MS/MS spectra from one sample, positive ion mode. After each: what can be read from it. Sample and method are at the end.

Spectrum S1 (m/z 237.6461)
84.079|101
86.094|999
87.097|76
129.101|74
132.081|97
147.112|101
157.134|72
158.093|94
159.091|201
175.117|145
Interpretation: No annotation. Observed at 131 s.

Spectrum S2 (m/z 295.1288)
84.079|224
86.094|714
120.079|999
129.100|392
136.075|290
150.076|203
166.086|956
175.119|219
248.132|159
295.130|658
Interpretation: Precursor loses C5H7NO3 to 166.086. Small ions: 166.086 C9H12NO2+, 136.075 C8H10NO+. Observed at 132 s.

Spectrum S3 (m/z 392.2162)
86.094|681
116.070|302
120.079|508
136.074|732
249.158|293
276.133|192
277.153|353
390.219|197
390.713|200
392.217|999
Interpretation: Small ions: 116.070 C5H10NO2+. Observed at 133 s.

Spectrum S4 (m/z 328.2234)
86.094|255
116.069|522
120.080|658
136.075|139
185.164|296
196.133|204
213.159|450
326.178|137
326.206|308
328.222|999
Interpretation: [M+H]+ of C16H29N3O4; a weak lead is Ile-Val-Pro, CCC(C)C(N)C(=O)NC(C(=O)N1CCCC1C(=O)O)C(C)C or something close to it. Observed at 136 s.
Ranked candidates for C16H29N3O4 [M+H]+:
Leu-Val-Pro, CC(C)CC(N)C(=O)NC(C(=O)N1CCCC1C(=O)O)C(C)C (6%)
Ile-Val-Pro, CCC(C)C(N)C(=O)NC(C(=O)N1CCCC1C(=O)O)C(C)C (6%)
something else (88%)
Peaks:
116.069 = C5H10NO2+
120.080 = C8H10N+
136.075 = C8H10NO+
185.164 = C10H21N2O+
196.133 = C11H18NO2+
213.159 = C11H21N2O2+
328.222 = precursor

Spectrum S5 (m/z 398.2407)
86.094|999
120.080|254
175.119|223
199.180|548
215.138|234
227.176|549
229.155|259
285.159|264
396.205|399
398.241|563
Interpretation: Small ions: 120.080 C8H10N+. Observed at 137 s.

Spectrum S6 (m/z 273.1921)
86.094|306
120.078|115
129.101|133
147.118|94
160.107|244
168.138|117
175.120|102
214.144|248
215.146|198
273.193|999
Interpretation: Small ions: 160.107 C6H14N3O2+, 129.101 C6H13N2O+. Observed at 140 s.

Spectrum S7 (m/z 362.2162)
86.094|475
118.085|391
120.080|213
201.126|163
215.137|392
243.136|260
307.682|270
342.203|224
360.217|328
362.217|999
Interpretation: Small ions: 120.080 C8H10N+, 118.085 C5H12NO2+. Observed at 140 s.

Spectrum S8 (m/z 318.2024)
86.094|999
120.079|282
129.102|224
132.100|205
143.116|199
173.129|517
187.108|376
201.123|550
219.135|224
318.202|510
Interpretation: Ion formula C14H28N3O5+; adduct and structure open. A better scan would help confirm this. Observed at 142 s.

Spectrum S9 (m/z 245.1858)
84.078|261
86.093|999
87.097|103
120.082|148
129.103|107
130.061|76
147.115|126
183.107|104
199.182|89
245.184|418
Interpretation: Best ion formula, uncertain: C12H25N2O3+. Some main peaks are unassigned, so the spectrum may be mixed. Observed at 143 s.

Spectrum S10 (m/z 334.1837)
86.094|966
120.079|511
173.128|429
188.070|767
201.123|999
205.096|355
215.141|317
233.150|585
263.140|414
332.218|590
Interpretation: Small ions: 173.128 C8H17N2O2+. Observed at 143 s.

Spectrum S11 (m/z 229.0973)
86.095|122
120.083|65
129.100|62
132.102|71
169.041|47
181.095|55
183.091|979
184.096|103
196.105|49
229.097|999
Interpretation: Likely formula C13H12N2O2 ([M+H]+, ion C13H13N2O2+). Observed at 144 s.
Peaks:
183.091 = C12H11N2+ (loss of CH2O2)
229.097 = precursor

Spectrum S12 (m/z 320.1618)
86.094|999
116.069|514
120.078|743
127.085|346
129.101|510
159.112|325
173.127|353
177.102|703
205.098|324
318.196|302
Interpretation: Ion formula C16H22N3O4+; adduct and structure open. A better scan would help confirm this. Observed at 144 s.

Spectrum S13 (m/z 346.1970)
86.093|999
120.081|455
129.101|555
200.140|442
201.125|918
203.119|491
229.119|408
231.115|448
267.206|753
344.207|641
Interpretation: Ion formula C15H28N3O6+; adduct and structure open. A better scan would help confirm this. Observed at 145 s.

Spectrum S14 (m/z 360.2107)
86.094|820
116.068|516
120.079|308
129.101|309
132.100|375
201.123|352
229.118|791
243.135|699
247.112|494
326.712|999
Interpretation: Small ions: 129.101 C6H13N2O+. Observed at 148 s.

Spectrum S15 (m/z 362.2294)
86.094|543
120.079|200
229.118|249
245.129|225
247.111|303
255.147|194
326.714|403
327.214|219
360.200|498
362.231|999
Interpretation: No confident match or formula. Observed at 149 s.

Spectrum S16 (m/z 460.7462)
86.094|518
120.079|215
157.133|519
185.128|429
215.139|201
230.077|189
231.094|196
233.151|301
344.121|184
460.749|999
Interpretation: Small ions: 157.133 C8H17N2O+. Observed at 150 s.

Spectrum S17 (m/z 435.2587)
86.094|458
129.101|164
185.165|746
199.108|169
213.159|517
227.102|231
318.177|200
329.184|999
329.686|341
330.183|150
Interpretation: Small ions: 129.101 C6H13N2O+. Observed at 151 s.

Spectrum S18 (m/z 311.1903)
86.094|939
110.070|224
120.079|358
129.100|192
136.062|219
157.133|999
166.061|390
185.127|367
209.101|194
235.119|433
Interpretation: Small ions: 157.133 C8H17N2O+, 110.070 C5H8N3+. Observed at 152 s.

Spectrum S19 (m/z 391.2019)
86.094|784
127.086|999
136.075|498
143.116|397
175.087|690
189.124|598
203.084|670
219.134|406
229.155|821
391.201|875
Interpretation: Likely formula C16H30N4O5S ([M+H]+, ion C16H31N4O5S+). Observed at 152 s.
Ranked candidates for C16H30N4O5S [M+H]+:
CCC(C)C(NC(=O)CNC(=O)C(CCSC)NC(=O)C(C)N)C(=O)O (in silico) (6%)
CCC(C)C(NC(=O)CNC(=O)C(CCSC)NC(=O)CCN)C(=O)O (6%)
something else (88%)
Peaks:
127.086 = C6H11N2O+
136.075 = C8H10NO+
143.116 = C7H15N2O+
219.134 = C9H19N2O4+
391.201 = precursor

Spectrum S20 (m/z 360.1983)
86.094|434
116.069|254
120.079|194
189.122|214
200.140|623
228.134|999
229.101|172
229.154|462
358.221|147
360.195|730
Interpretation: No confident match or formula. Observed at 153 s.

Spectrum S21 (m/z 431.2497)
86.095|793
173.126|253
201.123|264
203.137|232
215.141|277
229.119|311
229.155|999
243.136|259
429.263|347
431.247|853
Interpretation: Ion formula C19H35N4O7+; adduct and structure open. A better scan would help confirm this. Observed at 156 s.

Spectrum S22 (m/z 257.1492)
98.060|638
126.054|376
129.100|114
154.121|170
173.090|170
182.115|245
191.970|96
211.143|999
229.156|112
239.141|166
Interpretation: Likely formula C12H20N2O4 ([M+H]+, ion C12H21N2O4+). A better scan would help confirm this. Observed at 158 s.
Ranked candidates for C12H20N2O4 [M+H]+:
CCC(C)C(NC(=O)C1CCCN1C=O)C(=O)O (in silico) (8%)
CCC(C)C(NC(=O)CN1CCCC1=O)C(=O)O (6%)
CCC(C)C(NC(=O)C1CCC(=O)N1C)C(=O)O (4%)
CC(C)CC(NC(=O)C1CCCN1C=O)C(=O)O (in silico) (3%)
something else (79%)
Peaks:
98.060 = C5H8NO+
126.054 = C6H8NO2+
154.121 = C9H16NO+
211.143 = C11H19N2O2+ (loss of CH2O2)

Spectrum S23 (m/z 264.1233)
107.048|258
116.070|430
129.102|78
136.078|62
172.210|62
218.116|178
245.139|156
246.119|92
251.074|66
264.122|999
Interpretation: Likely formula C14H17NO4 ([M+H]+, ion C14H18NO4+). Observed at 172 s.

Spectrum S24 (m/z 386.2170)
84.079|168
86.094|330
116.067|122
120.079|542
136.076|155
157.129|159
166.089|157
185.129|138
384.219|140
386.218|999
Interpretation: Unknown. Observed at 172 s.

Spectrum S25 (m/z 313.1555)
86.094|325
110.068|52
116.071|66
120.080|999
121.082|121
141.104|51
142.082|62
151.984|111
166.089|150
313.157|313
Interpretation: Likely formula C18H20N2O3 ([M+H]+, ion C18H21N2O3+). Likely class: Carboxylic acids and derivatives. Observed at 173 s.
Ranked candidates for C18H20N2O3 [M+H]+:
Phe-Phe, NC(Cc1ccccc1)C(=O)NC(Cc1ccccc1)C(=O)O (36%)
something else (64%)
Peaks:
116.071 = C5H10NO2+
120.080 = C8H10N+

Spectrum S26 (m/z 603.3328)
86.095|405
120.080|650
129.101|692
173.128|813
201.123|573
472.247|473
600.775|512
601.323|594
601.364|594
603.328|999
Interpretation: Small ions: 173.128 C8H17N2O2+, 129.101 C6H13N2O+, 120.080 C8H10N+. Observed at 174 s.

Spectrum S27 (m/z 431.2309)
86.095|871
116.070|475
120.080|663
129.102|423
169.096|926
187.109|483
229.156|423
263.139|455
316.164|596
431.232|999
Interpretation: Small ions: 129.102 C6H13N2O+, 120.080 C8H10N+, 116.070 C5H10NO2+. Observed at 175 s.

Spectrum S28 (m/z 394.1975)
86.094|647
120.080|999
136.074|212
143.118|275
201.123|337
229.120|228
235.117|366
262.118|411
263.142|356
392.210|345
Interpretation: Likely formula C19H27N3O6 ([M+H]+, ion C19H28N3O6+). Observed at 176 s.
Ranked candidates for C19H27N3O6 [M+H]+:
Asp-Leu-Phe, CC(C)CC(NC(=O)C(N)CC(=O)O)C(=O)NC(Cc1ccccc1)C(=O)O (13%)
Leu-Phe-Asp, CC(C)CC(N)C(=O)NC(Cc1ccccc1)C(=O)NC(CC(=O)O)C(=O)O (9%)
Leu-Asp-Phe, CC(C)CC(N)C(=O)NC(CC(=O)O)C(=O)NC(Cc1ccccc1)C(=O)O (8%)
Asp-Phe-Leu, CC(C)CC(NC(=O)C(Cc1ccccc1)NC(=O)C(N)CC(=O)O)C(=O)O (4%)
Ile-Asp-Phe, CCC(C)C(N)C(=O)NC(CC(=O)O)C(=O)NC(Cc1ccccc1)C(=O)O (4%)
something else (62%)
Peaks:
120.080 = C8H10N+
136.074 = C8H10NO+
201.123 = C9H17N2O3+
235.117 = C10H19O6+
262.118 = C13H16N3O3+

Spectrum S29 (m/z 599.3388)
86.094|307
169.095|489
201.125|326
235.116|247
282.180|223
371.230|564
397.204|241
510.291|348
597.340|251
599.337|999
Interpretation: Likely formula C27H46N6O9 ([M+H]+, ion C27H47N6O9+). A better scan would help confirm this. Observed at 181 s.
Peaks:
169.095 = C6H11N5O+•
201.125 = C12H15N3+•
235.116 = C10H19O6+
282.180 = C14H24N3O3+
371.230 = C20H29N5O2+•
599.337 = precursor

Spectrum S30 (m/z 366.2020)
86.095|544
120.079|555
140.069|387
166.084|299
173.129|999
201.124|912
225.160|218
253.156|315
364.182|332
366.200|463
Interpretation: Best ion formula, uncertain: C18H28N3O5+. A better scan would help confirm this. Observed at 181 s.

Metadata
Organism or sample type: Mus musculus
Instrument: maXis
Sample metadata: treatment: high-fat diet; strain: C57Bl/6; time: 6 months; material: feces; genotype: Iga knockout; health: NASH, obesity, no IgA; antibiotics: none; extract: ethanol-water (9:1); method: reverse phase C18, ESI positive, maXis Impact HD
Title: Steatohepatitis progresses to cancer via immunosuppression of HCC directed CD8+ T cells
